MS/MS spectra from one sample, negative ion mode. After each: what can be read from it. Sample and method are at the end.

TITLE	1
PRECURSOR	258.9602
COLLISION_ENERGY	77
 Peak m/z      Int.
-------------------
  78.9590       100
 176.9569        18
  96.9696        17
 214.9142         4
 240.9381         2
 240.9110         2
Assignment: Reads as inorganic or metal-containing ion. (p = 0.80). RT 8.1 min.

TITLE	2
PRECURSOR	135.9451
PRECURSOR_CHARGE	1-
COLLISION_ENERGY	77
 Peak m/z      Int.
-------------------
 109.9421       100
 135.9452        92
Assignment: Reads as inorganic or metal-containing ion. (p = 0.80). RT 10.7 min.

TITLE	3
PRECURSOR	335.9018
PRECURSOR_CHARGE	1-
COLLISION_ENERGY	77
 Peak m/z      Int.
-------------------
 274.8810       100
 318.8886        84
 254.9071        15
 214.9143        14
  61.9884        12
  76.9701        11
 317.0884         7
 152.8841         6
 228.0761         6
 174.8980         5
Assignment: Reads as inorganic or metal-containing ion. (p = 0.80). RT 11.4 min.

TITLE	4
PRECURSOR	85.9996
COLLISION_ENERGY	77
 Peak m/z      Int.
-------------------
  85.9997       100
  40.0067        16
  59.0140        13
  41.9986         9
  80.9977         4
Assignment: Composition CN3O2-; not identified further. RT 11.7 min.

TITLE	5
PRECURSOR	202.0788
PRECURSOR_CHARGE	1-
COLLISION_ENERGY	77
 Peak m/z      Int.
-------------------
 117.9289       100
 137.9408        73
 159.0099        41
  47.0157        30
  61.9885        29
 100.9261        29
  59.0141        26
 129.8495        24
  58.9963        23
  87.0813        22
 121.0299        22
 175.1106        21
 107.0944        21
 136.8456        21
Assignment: No annotation. RT 12.0 min.

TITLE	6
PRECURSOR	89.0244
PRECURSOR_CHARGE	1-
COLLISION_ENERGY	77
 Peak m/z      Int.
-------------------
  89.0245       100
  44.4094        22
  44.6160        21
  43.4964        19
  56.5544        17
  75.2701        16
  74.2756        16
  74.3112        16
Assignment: Composition C3H5O3-; not identified further. A better scan would help confirm this. Much of the strong signal is not assigned to this ion. RT 12.0 min.

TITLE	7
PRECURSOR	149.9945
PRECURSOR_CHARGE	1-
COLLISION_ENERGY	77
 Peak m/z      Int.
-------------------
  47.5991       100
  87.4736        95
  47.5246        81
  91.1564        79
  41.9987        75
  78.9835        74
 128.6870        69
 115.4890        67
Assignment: Composition C5N3O3-; not identified further. A better scan would help confirm this. Much of the strong signal is not assigned to this ion. RT 12.0 min.

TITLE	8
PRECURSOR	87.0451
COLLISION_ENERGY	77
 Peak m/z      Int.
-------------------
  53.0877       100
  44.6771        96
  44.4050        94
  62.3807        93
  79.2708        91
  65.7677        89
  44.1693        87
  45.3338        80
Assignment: Composition C4H7O2-; not identified further. A better scan would help confirm this. Much of the strong signal is not assigned to this ion. The spectrum may be mixed. RT 12.0 min.

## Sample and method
Source: Mus musculus
MS platform: Thermo orbitrap exploris 240
Study design: Differentiated mouse brown adipocytes, control (empty vector) and MBC knockout, were traced with 13C-labelled branched-chain amino acids (Leu, Ile, Val) to follow carbon flux. Cells were collected at 2, 6 and 24 h after switching to the tracer medium, with unlabeled control cells.
Run details: material: differentiated brown adipocytes; genotype: MBC knockout; time: 6 h; treatment: 13C-labelled BCAA (Leu, Ile, Val) tracer; Cell
Project: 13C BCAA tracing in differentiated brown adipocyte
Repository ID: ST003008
